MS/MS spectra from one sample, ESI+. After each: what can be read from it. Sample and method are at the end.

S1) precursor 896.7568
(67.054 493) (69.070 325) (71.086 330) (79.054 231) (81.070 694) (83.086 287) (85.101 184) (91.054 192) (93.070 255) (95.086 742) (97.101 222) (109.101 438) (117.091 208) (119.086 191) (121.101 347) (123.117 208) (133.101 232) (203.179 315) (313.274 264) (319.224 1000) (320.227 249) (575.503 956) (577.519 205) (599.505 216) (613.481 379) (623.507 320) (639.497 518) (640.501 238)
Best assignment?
Small ions: 133.101 C10H13+, 123.117 C9H15+, 119.086 C9H11+, 117.091 C6H13O2+, 109.101 C8H13+, 97.101 C7H13+, 95.086 C7H11+, 93.070 C7H9+, 91.054 C7H7+, 85.101 C6H13+, 83.086 C6H11+, 81.070 C6H9+, 79.054 C6H7+, 71.086 C5H11+, 69.070 C5H9+, 67.054 C5H7+. Commonly read as 91.054 (benzyl or tropylium), though other structures fit. No confident formula. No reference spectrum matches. Retention time: 699 s.

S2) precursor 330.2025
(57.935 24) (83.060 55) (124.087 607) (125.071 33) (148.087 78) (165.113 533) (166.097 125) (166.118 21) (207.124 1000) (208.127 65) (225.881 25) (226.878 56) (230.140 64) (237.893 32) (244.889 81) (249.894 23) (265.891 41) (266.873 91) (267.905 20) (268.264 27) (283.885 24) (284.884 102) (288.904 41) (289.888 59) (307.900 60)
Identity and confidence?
Small ions: 166.097 C8H12N3O+, 165.113 C8H13N4+, 124.087 C6H10N3+, 83.060 C4H7N2+. No confident formula. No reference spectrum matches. Retention time: 726 s.

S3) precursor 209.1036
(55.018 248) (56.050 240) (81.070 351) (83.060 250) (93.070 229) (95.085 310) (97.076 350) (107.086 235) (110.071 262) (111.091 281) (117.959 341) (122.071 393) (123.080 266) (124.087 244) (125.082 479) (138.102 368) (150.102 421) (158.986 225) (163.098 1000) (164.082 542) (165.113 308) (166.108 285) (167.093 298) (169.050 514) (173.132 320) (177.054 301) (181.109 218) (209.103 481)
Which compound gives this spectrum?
Ion formula probably C9H13N4O2+. A better scan would help confirm this. Retention time: 619 s.
Peak assignments: 209.103 C9H13N4O2+ (precursor); 181.109 C8H13N4O+ (loss of CO); 167.093 C7H11N4O+ (loss of C2H2O); 165.113 C8H13N4+ (loss of CO2); 164.082 C8H10N3O+ (loss of CH3NO); 163.098 C8H11N4+ (loss of CH2O2); 150.102 C8H12N3+ (loss of CHNO2); 138.102 C7H12N3+ (loss of C2HNO2); 125.082 C5H9N4+ (loss of C4H4O2); 124.087 C6H10N3+ (loss of C3H3NO2); 122.071 C6H8N3+ (loss of C3H5NO2); 111.091 C6H11N2+ (loss of C3H2N2O2); 110.071 C5H8N3+ (loss of C4H5NO2); 97.076 C5H9N2+; 95.085 C7H11+; 93.070 C7H9+; 83.060 C4H7N2+; 81.070 C6H9+; 56.050 C3H6N+; 55.018 C3H3O+

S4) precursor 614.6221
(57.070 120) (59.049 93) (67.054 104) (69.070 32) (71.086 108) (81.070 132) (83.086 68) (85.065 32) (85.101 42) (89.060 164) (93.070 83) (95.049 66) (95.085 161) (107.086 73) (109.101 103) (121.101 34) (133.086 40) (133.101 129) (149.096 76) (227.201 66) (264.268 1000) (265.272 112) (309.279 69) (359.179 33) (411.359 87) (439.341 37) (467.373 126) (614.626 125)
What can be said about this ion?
Small ions: 149.096 C10H13O+, 133.101 C10H13+, 109.101 C8H13+, 107.086 C8H11+, 95.085 C7H11+, 95.049 C6H7O+, 93.070 C7H9+, 89.060 C4H9O2+, 83.086 C6H11+, 81.070 C6H9+, 71.086 C5H11+, 67.054 C5H7+, 59.049 C3H7O+, 57.070 C4H9+. Commonly read as 89.060 (polyethylene glycol unit), though other structures fit. Tentative formulas, best first: C42H80NO+ (score 0.17, explains 73%). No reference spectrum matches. Retention time: 571 s.

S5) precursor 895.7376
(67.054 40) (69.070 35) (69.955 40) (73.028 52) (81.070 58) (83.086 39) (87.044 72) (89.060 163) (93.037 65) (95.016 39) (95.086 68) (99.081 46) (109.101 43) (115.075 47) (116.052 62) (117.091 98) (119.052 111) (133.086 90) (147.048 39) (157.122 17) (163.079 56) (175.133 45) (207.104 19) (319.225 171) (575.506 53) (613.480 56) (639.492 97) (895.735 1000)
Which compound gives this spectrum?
Ion formula probably C55H100NaO7+. The call may need more than this one scan. Retention time: 663 s.
Peak assignments: 895.735 C55H100NaO7+ (precursor); 319.225 C18H32NaO3+; 175.133 C9H19O3+; 157.122 C9H17O2+; 117.091 C6H13O2+; 115.075 C6H11O2+; 109.101 C8H13+; 99.081 C6H11O+; 95.086 C7H11+; 87.044 C4H7O2+; 83.086 C6H11+; 81.070 C6H9+; 73.028 C3H5O2+; 69.070 C5H9+; 67.054 C5H7+

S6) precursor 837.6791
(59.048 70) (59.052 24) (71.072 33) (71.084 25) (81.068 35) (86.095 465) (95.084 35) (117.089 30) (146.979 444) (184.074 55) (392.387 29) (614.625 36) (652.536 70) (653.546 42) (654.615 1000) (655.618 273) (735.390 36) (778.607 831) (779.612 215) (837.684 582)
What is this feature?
Likely formula C47H95N2O6P ([M+Na]+, ion C47H95N2NaO6P+). A better scan would help confirm this. Retention time: 573 s.
Peak assignments: 837.684 C47H95N2NaO6P+ (precursor); 778.607 C44H86NNaO6P+ (loss of C3H9N); 654.615 C42H81NNaO2+; 59.048 C3H7O+

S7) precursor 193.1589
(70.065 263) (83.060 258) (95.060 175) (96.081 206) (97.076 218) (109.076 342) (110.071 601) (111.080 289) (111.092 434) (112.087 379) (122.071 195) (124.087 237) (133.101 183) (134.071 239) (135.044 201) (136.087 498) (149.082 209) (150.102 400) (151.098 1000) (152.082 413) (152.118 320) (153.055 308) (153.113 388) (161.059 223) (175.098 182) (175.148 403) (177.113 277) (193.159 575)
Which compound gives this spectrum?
Losses from the precursor: H2O to 175.148. Small ions: 152.118 C8H14N3+, 150.102 C8H12N3+, 136.087 C7H10N3+, 133.101 C10H13+, 124.087 C6H10N3+, 122.071 C6H8N3+. No confident formula. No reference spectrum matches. Retention time: 607 s.

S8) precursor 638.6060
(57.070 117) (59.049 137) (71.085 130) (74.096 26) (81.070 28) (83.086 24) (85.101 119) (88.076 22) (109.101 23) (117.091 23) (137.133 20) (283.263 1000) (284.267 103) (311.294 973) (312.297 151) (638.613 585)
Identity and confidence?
Small ions: 85.101 C6H13+, 71.085 C5H11+, 59.049 C3H7O+, 57.070 C4H9+. Tentative formulas, best first: C40H80NO4+ (score 0.37, explains 79%). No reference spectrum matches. Retention time: 607 s.

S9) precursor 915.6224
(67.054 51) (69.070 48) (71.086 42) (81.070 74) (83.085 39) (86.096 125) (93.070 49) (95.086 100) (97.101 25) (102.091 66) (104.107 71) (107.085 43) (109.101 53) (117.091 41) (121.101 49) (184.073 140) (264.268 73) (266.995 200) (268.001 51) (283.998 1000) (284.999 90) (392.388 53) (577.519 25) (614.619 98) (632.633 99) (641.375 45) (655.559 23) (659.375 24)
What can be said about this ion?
Small ions: 109.101 C8H13+, 104.107 C5H14NO+, 102.091 C5H12NO+, 95.086 C7H11+, 86.096 C5H12N+, 81.070 C6H9+, 67.054 C5H7+. No confident formula. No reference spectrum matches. Retention time: 579 s.

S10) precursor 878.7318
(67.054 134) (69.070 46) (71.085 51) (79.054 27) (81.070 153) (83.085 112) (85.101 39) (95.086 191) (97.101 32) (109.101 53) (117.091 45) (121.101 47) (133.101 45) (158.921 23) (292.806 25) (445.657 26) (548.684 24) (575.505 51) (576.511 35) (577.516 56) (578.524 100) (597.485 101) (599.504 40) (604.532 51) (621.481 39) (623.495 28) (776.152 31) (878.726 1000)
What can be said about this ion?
Small ions: 133.101 C10H13+, 117.091 C6H13O2+, 109.101 C8H13+, 97.101 C7H13+, 95.086 C7H11+, 85.101 C6H13+, 83.085 C6H11+, 81.070 C6H9+, 79.054 C6H7+, 71.085 C5H11+, 69.070 C5H9+, 67.054 C5H7+. No confident formula. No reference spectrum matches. Retention time: 621 s.

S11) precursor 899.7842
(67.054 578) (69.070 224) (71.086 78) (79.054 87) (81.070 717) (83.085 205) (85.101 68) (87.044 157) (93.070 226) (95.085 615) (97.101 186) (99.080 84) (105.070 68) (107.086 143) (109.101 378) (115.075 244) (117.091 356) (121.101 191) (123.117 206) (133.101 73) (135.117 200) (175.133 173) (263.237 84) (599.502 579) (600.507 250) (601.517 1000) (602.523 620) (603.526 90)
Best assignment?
Small ions: 135.117 C10H15+, 133.101 C10H13+, 123.117 C9H15+, 117.091 C6H13O2+, 115.075 C6H11O2+, 109.101 C8H13+, 107.086 C8H11+, 105.070 C8H9+, 99.080 C6H11O+, 97.101 C7H13+, 95.085 C7H11+, 93.070 C7H9+, 87.044 C4H7O2+, 85.101 C6H13+, 83.085 C6H11+, 81.070 C6H9+, 79.054 C6H7+, 71.086 C5H11+, 69.070 C5H9+, 67.054 C5H7+. No confident formula. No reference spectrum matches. Retention time: 640 s.

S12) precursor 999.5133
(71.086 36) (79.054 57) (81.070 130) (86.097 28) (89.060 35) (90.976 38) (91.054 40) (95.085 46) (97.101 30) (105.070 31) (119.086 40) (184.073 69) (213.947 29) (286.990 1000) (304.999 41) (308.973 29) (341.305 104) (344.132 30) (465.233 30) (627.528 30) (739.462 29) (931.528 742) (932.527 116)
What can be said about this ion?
Small ions: 81.070 C6H9+, 79.054 C6H7+. No confident formula. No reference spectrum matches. Retention time: 726 s.

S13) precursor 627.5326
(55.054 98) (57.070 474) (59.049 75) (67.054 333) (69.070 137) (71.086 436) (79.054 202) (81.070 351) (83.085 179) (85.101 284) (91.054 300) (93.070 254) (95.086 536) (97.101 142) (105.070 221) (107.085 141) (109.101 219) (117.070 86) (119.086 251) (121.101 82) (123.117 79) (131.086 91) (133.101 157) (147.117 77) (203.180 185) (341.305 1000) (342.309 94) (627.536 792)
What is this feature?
Ion formula probably C41H71O4+. Retention time: 589 s.
Peak assignments: 627.536 C41H71O4+ (precursor); 341.305 C21H41O3+; 203.180 C15H23+; 147.117 C11H15+; 133.101 C10H13+; 131.086 C10H11+; 123.117 C9H15+; 119.086 C9H11+; 117.070 C9H9+; 109.101 C8H13+; 107.085 C8H11+; 105.070 C8H9+; 97.101 C7H13+; 95.086 C7H11+; 93.070 C7H9+; 91.054 C7H7+; 85.101 C6H13+; 83.085 C6H11+; 81.070 C6H9+; 79.054 C6H7+; 71.086 C5H11+; 69.070 C5H9+; 67.054 C5H7+; 59.049 C3H7O+; 57.070 C4H9+; 55.054 C4H7+

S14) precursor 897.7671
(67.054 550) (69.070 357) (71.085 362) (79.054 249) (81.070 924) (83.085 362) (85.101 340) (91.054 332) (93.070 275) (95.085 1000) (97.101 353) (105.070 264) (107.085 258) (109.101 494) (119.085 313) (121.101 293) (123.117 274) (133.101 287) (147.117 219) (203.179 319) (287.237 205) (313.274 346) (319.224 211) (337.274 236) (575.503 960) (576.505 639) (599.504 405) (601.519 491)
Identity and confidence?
Small ions: 147.117 C11H15+, 133.101 C10H13+, 123.117 C9H15+, 119.085 C9H11+, 109.101 C8H13+, 107.085 C8H11+, 105.070 C8H9+, 97.101 C7H13+, 95.085 C7H11+, 93.070 C7H9+, 91.054 C7H7+, 85.101 C6H13+, 83.085 C6H11+, 81.070 C6H9+, 79.054 C6H7+, 71.085 C5H11+, 69.070 C5H9+, 67.054 C5H7+. Commonly read as 91.054 (benzyl or tropylium), though other structures fit. No confident formula. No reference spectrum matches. Retention time: 715 s.

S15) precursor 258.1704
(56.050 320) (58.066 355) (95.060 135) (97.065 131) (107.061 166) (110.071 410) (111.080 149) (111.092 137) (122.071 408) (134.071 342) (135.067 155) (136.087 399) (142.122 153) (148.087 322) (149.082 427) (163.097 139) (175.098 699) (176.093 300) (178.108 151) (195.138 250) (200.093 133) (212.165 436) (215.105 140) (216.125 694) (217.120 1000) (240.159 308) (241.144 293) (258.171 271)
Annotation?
Losses from the precursor: NH3 to 241.144, H2O to 240.159, CH2O2 to 212.165. Small ions: 163.097 C8H11N4+, 149.082 C7H9N4+, 148.087 C8H10N3+, 142.122 C8H16NO+, 136.087 C7H10N3+, 135.067 C6H7N4+, 134.071 C7H8N3+, 122.071 C6H8N3+, 111.092 C6H11N2+, 110.071 C5H8N3+, 107.061 C6H7N2+, 97.065 C6H9O+, 95.060 C5H7N2+, 58.066 C3H8N+, 56.050 C3H6N+. Commonly read as 110.071 (histidine immonium), though other structures fit. No confident formula. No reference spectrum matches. Retention time: 635 s.

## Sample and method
Mass spectrometer: Q Exactive
Method: C18 positive ESI Q Exactive Plus
Run type: blank
Data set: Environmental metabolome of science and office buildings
